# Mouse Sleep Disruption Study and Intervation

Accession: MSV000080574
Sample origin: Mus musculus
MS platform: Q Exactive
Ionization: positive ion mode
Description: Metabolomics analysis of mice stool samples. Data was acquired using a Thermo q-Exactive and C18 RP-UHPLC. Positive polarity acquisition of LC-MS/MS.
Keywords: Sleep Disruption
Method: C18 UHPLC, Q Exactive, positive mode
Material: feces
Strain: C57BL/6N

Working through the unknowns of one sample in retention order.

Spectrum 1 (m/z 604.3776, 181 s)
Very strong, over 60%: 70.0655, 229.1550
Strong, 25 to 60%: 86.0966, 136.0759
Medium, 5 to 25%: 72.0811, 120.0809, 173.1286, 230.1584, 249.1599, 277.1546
Small ions: 86.0966 C5H12N+, 72.0811 C4H10N+, 70.0655 C4H8N+. Often a marker: 86.0966 (leucine or isoleucine immonium), 70.0655 (proline immonium); isomers are possible. No formula scored well. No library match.

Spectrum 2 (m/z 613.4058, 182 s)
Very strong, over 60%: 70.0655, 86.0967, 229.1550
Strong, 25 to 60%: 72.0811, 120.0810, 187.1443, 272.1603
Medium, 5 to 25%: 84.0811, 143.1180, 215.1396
Small ions: 86.0967 C5H12N+, 84.0811 C5H10N+, 72.0811 C4H10N+, 70.0655 C4H8N+. Often a marker: 86.0967 (leucine or isoleucine immonium), 70.0655 (proline immonium); isomers are possible. No formula scored well. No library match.

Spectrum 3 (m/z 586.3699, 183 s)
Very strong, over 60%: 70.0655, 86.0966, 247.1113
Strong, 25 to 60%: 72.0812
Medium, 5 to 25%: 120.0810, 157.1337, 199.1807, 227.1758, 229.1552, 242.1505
Small ions: 86.0966 C5H12N+, 72.0812 C4H10N+, 70.0655 C4H8N+. Often a marker: 86.0966 (leucine or isoleucine immonium), 70.0655 (proline immonium); isomers are possible. Formula candidates: C29H52N3O9+ (97% of fragment height). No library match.

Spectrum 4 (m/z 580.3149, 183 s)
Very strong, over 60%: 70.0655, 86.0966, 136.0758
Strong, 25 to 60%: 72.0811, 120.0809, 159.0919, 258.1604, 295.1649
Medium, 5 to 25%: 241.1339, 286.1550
Small ions: 159.0919 C10H11N2+, 86.0966 C5H12N+, 72.0811 C4H10N+, 70.0655 C4H8N+. Often a marker: 159.0919 (tryptophan immonium), 86.0966 (leucine or isoleucine immonium), 70.0655 (proline immonium); isomers are possible. No formula scored well. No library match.

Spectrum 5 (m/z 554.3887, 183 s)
Very strong, over 60%: 70.0655 [C4H8N+], 86.0966 [C5H12N+]
Strong, 25 to 60%: 72.0812 [C4H10N+], 120.0809, 215.1395 [C10H19N2O3+], 229.1549 [C11H21N2O3+]
Medium, 5 to 25%: 136.0758 [C8H10NO+], 183.1493 [C10H19N2O+], 199.1807 [C11H23N2O+], 211.1444 [C11H19N2O2+]
Ion C28H52N5O6+, likely [M+H]+ of C28H51N5O6; structure open. Confidence 0.80.

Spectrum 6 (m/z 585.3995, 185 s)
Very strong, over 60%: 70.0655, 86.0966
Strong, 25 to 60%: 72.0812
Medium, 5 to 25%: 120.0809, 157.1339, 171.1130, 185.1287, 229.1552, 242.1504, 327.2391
Small ions: 157.1339 C8H17N2O+, 86.0966 C5H12N+, 72.0812 C4H10N+, 70.0655 C4H8N+. Often a marker: 86.0966 (leucine or isoleucine immonium), 70.0655 (proline immonium); isomers are possible. No formula scored well. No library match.

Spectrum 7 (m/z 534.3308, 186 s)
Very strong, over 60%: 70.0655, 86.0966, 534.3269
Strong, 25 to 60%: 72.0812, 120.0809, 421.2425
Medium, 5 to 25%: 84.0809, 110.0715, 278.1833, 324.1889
Small ions: 86.0966 C5H12N+, 84.0809 C5H10N+, 72.0812 C4H10N+, 70.0655 C4H8N+. Often a marker: 86.0966 (leucine or isoleucine immonium), 70.0655 (proline immonium); isomers are possible. No formula scored well. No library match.

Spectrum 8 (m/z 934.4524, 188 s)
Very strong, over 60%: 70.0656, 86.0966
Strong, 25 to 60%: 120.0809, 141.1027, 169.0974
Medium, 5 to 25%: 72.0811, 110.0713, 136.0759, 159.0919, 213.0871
Small ions: 159.0919 C10H11N2+, 141.1027 C7H13N2O+, 86.0966 C5H12N+, 72.0811 C4H10N+, 70.0656 C4H8N+. Often a marker: 159.0919 (tryptophan immonium), 86.0966 (leucine or isoleucine immonium), 70.0656 (proline immonium); isomers are possible. No formula scored well. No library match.

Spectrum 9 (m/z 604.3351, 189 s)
Very strong, over 60%: 70.0655 [C4H8N+], 86.0966 [C5H12N+]
Strong, 25 to 60%: 72.0811 [C4H10N+], 120.0809, 229.1549 [C11H21N2O3+]
Medium, 5 to 25%: 159.0917 [C10H11N2+], 186.1238 [C8H16N3O2+], 200.1407, 214.1185 [C9H16N3O3+], 263.1389 [C14H19N2O3+]
Ion C30H46N5O8+, likely [M+H]+ of C30H45N5O8; structure open. This scan alone may not settle the call. Confidence 0.81.

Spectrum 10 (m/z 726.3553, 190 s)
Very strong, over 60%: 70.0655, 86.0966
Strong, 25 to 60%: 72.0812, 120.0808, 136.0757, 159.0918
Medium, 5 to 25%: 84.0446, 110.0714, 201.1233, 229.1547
Small ions: 159.0918 C10H11N2+, 86.0966 C5H12N+, 84.0446 C4H6NO+, 72.0812 C4H10N+, 70.0655 C4H8N+. Often a marker: 159.0918 (tryptophan immonium), 86.0966 (leucine or isoleucine immonium), 70.0655 (proline immonium); isomers are possible. No formula scored well. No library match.

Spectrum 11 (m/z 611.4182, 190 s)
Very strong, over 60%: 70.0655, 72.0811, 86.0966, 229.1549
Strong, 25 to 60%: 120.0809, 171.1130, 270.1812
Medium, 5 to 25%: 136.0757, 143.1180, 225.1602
Small ions: 86.0966 C5H12N+, 72.0811 C4H10N+, 70.0655 C4H8N+. Often a marker: 86.0966 (leucine or isoleucine immonium), 70.0655 (proline immonium); isomers are possible. No formula scored well. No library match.

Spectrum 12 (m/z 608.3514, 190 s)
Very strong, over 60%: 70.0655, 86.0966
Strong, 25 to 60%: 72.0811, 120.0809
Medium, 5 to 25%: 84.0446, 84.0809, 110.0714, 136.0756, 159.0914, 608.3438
Small ions: 159.0914 C10H11N2+, 86.0966 C5H12N+, 84.0809 C5H10N+, 84.0446 C4H6NO+, 72.0811 C4H10N+, 70.0655 C4H8N+. Often a marker: 86.0966 (leucine or isoleucine immonium), 70.0655 (proline immonium); isomers are possible. No formula scored well. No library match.

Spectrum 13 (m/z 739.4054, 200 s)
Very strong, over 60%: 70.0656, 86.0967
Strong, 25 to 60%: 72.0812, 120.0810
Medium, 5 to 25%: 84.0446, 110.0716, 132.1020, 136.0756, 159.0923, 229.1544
Small ions: 86.0967 C5H12N+, 84.0446 C4H6NO+, 72.0812 C4H10N+, 70.0656 C4H8N+. Often a marker: 86.0967 (leucine or isoleucine immonium), 70.0656 (proline immonium); isomers are possible. No formula scored well. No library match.

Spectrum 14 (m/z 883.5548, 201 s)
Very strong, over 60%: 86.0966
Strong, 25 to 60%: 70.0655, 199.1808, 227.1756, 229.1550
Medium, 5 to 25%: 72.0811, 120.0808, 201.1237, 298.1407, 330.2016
Small ions: 86.0966 C5H12N+, 72.0811 C4H10N+, 70.0655 C4H8N+. Often a marker: 86.0966 (leucine or isoleucine immonium), 70.0655 (proline immonium); isomers are possible. No formula scored well. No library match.

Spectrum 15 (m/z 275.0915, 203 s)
Very strong, over 60%: 149.0599 [C9H9O2+]
Strong, 25 to 60%: 121.0649 [C8H9O+]
Medium, 5 to 25%: 150.0632, 163.0392 [C9H7O3+], 181.0494 [C9H9O4+ loss of C6H6O], 229.0861 [C14H13O3+ loss of CH2O2], 257.0807 [C15H13O4+ loss of H2O], 275.0908 [C15H15O5+ precursor]
Weak, up to 5%: 153.0548 [C8H9O3+], 244.0422
Tentatively 5'-Hydroxy-O-desmethylangolensin, CC(C(=O)c1cc(O)c(O)cc1O)c1ccc(O)cc1 or a related isomer (C15H14O5, [M+H]+). Class: Stilbenes. Confidence 0.51.
Chance of each structure for C15H14O5 [M+H]+: 6'-Hydroxy-O-desmethylangolensin, CC(C(=O)c1c(O)cc(O)cc1O)c1ccc(O)cc1 (27%); 3'-Hydroxy-O-desmethylangolensin, CC(C(=O)c1ccc(O)c(O)c1O)c1ccc(O)cc1 (17%); 5'-Hydroxy-O-desmethylangolensin, CC(C(=O)c1cc(O)c(O)cc1O)c1ccc(O)cc1 (14%); 2,5-dihydroxy-4-[1-(4-hydroxyphenyl)ethyl]benzoic acid, CC(c1ccc(O)cc1)c1cc(O)c(C(=O)O)cc1O (4%); not listed (38%)

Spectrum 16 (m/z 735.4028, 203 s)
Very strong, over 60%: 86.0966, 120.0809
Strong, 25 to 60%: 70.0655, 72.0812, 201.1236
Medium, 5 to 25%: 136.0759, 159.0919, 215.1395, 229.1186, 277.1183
Small ions: 159.0919 C10H11N2+, 86.0966 C5H12N+, 72.0812 C4H10N+, 70.0655 C4H8N+. Often a marker: 70.0655 (proline immonium); isomers are possible. No formula scored well. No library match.

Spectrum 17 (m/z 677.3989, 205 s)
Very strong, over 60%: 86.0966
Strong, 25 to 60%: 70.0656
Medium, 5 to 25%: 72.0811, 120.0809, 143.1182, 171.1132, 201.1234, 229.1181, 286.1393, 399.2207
Small ions: 143.1182 C7H15N2O+, 86.0966 C5H12N+, 72.0811 C4H10N+, 70.0656 C4H8N+. Often a marker: 86.0966 (leucine or isoleucine immonium), 70.0656 (proline immonium); isomers are possible. No formula scored well. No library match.

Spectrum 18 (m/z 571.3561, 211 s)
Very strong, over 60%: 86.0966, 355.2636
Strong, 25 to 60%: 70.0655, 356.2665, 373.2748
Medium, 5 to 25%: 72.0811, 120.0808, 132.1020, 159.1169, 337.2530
Small ions: 159.1169 C12H15+, 86.0966 C5H12N+, 72.0811 C4H10N+, 70.0655 C4H8N+. Often a marker: 86.0966 (leucine or isoleucine immonium), 70.0655 (proline immonium); isomers are possible. No formula scored well. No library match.

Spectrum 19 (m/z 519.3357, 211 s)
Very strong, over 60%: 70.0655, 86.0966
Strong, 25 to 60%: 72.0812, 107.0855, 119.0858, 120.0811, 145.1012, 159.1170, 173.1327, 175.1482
Small ions: 173.1327 C13H17+, 159.1170 C12H15+, 145.1012 C11H13+, 119.0858 C9H11+, 107.0855 C8H11+, 86.0966 C5H12N+, 72.0812 C4H10N+, 70.0655 C4H8N+. Often a marker: 86.0966 (leucine or isoleucine immonium), 70.0655 (proline immonium); isomers are possible. No formula scored well. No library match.

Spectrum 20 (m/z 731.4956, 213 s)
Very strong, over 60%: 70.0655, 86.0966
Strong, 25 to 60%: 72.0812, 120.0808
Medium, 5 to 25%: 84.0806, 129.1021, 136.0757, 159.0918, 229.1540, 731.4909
Small ions: 159.0918 C10H11N2+, 86.0966 C5H12N+, 84.0806 C5H10N+, 72.0812 C4H10N+, 70.0655 C4H8N+. Often a marker: 159.0918 (tryptophan immonium), 86.0966 (leucine or isoleucine immonium), 70.0655 (proline immonium); isomers are possible. No formula scored well. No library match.

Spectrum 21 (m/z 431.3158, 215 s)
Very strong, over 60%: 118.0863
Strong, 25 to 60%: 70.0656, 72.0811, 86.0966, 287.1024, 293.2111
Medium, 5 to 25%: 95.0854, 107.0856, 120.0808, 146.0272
Small ions: 118.0863 C5H12NO2+, 107.0856 C8H11+, 95.0854 C7H11+, 86.0966 C5H12N+, 72.0811 C4H10N+, 70.0656 C4H8N+. Often a marker: 86.0966 (leucine or isoleucine immonium), 70.0656 (proline immonium); isomers are possible. No formula scored well. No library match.

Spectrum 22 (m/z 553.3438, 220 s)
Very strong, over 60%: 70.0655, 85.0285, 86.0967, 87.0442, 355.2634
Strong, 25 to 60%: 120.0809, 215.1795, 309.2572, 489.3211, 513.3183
Small ions: 87.0442 C4H7O2+, 86.0967 C5H12N+, 85.0285 C4H5O2+, 70.0655 C4H8N+. Often a marker: 86.0967 (leucine or isoleucine immonium), 70.0655 (proline immonium); isomers are possible. No formula scored well. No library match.

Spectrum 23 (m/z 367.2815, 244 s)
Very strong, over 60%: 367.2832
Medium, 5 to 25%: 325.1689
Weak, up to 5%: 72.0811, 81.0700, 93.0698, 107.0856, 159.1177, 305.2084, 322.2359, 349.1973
Small ions: 159.1177 C12H15+, 107.0856 C8H11+, 93.0698 C7H9+, 81.0700 C6H9+, 72.0811 C4H10N+. No formula scored well. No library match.

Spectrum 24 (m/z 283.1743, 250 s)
Very strong, over 60%: 89.0599 [C4H9O2+]
Strong, 25 to 60%: 133.0860 [C6H13O3+], 239.1490 [C10H23O6+ loss of C2H4O]
Medium, 5 to 25%: 73.0287 [C3H5O2+], 87.0441 [C4H7O2+], 177.1128 [C8H17O4+], 205.1070 [C9H17O5+ loss of C3H10O2], 214.1117, 223.1179 [C9H19O6+ loss of C3H8O], 283.1727 [C12H27O7+ precursor]
Tentatively Hexaethylene glycol, OCCOCCOCCOCCOCCOCCO (C12H26O7, [M+H]+). Confidence 0.56.
Chance of each structure for C12H26O7 [M+H]+: Hexaethylene glycol, OCCOCCOCCOCCOCCOCCO (56%); not listed (44%)

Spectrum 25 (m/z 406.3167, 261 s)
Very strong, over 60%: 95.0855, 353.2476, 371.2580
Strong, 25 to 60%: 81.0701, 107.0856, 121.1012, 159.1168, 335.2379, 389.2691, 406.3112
Small ions: 159.1168 C12H15+, 121.1012 C9H13+, 107.0856 C8H11+, 95.0855 C7H11+, 81.0701 C6H9+. No formula scored well. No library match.

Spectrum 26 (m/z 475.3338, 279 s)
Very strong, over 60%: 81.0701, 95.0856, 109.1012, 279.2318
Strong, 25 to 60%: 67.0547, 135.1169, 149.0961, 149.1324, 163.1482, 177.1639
Small ions: 163.1482 C12H19+, 149.1324 C11H17+, 135.1169 C10H15+, 109.1012 C8H13+, 95.0856 C7H11+, 81.0701 C6H9+, 67.0547 C5H7+. Formula candidates: C29H48O3P+ (95% of fragment height). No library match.

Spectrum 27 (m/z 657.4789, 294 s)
Very strong, over 60%: 59.0496 [C3H7O+]
Strong, 25 to 60%: 117.0909 [C6H13O2+]
Medium, 5 to 25%: 57.0339 [C3H5O+], 115.0754 [C6H11O2+], 140.0685, 299.2585 [C18H35O3+]
Weak, up to 5%: 69.0703 [C5H9+], 70.0652, 81.0701 [C6H9+], 175.1333 [C9H19O3+]
[M+H]+ of C33H68O12, probably PPG (11), CC(O)COC(C)COC(C)COC(C)COC(C)COC(C)COC(C)COC(C)COC(C)COC(C)COC(C)CO. Class: Organooxygen compounds. Confidence 0.89.
Chance of each structure for C33H68O12 [M+H]+: PPG (11), CC(O)COC(C)COC(C)COC(C)COC(C)COC(C)COC(C)COC(C)COC(C)COC(C)COC(C)CO (89%); not listed (11%)

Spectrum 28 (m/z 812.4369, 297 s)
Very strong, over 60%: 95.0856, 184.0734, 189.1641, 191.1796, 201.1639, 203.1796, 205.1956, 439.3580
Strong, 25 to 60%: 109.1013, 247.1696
Small ions: 109.1013 C8H13+, 95.0856 C7H11+. No formula scored well. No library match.

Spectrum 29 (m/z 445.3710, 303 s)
Very strong, over 60%: 95.0856 [C7H11+], 149.0962 [C10H13O+]
Strong, 25 to 60%: 81.0701 [C6H9+], 109.1012 [C8H13+], 121.1011 [C9H13+], 149.1327 [C11H17+], 161.1329 [C12H17+], 201.1634 [C15H21+], 219.1748 [C15H23O+], 427.3580 [C29H47O2+ loss of H2O]
Ion C29H49O3+, likely [M+H]+ of C29H48O3; structure open. Confidence 0.85.

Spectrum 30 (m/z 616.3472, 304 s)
Very strong, over 60%: 286.0683 [C8H17NO8P+], 313.2734 [C19H37O3+]
Strong, 25 to 60%: 59.0497 [C3H7O+], 98.9843 [H4O4P+], 122.0601 [C7H8NO+], 140.0683, 155.0105 [C3H8O5P+], 188.0922 [C8H14NO4+], 277.0893
Medium, 5 to 25%: 117.0909 [C6H13O2+]
Ion C27H55NO12P+, likely [M+H]+ of C27H54NO12P; structure open. Confidence 0.87.
